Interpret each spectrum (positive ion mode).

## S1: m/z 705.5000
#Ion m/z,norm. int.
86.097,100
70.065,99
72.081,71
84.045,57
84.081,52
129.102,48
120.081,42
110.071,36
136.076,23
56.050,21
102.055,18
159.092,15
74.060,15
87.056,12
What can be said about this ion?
Low-mass fragments fit 159.092 C10H11N2+, 136.076 C8H10NO+, 129.102 C6H13N2O+, 120.081 C8H10N+, 110.071 C5H8N3+, 102.055 C4H8NO2+, 87.056 C3H7N2O+, 86.097 C5H12N+, 84.081 C5H10N+, 84.045 C4H6NO+, 74.060 C3H8NO+, 72.081 C4H10N+, 70.065 C4H8N+, 56.050 C3H6N+. Often a marker: 159.092 (tryptophan immonium), 136.076 (tyrosine immonium), 120.081 (phenylalanine immonium); isomers are possible. No confident formula. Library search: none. Elutes at 4.5 min.

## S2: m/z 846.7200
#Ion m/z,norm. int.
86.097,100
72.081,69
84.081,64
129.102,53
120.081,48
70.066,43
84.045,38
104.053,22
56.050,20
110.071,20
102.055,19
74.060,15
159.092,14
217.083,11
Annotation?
Low-mass fragments fit 159.092 C10H11N2+, 129.102 C6H13N2O+, 120.081 C8H10N+, 110.071 C5H8N3+, 102.055 C4H8NO2+, 86.097 C5H12N+, 84.081 C5H10N+, 84.045 C4H6NO+, 74.060 C3H8NO+, 72.081 C4H10N+, 70.066 C4H8N+, 56.050 C3H6N+. Often a marker: 120.081 (phenylalanine immonium), 110.071 (histidine immonium), 86.097 (leucine or isoleucine immonium); isomers are possible. No confident formula. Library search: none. Elutes at 5.4 min.

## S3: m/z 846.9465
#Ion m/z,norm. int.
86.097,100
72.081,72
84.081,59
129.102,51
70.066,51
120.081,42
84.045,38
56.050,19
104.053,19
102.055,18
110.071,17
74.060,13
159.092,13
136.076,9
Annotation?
Low-mass fragments fit 159.092 C10H11N2+, 136.076 C8H10NO+, 129.102 C6H13N2O+, 120.081 C8H10N+, 110.071 C5H8N3+, 102.055 C4H8NO2+, 86.097 C5H12N+, 84.081 C5H10N+, 84.045 C4H6NO+, 74.060 C3H8NO+, 72.081 C4H10N+, 70.066 C4H8N+, 56.050 C3H6N+. Often a marker: 120.081 (phenylalanine immonium), 110.071 (histidine immonium), 86.097 (leucine or isoleucine immonium); isomers are possible. No confident formula. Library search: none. Elutes at 5.5 min.

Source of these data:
Organism: Mus musculus
Mass spectrometer: Q Exactive
Preparation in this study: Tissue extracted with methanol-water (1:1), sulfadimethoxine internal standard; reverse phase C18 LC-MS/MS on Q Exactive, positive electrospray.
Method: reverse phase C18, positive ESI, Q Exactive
Extract: methanol-water (1:1)
Material: duodenum
Study: ABX 3D Mouse Plates 1-16
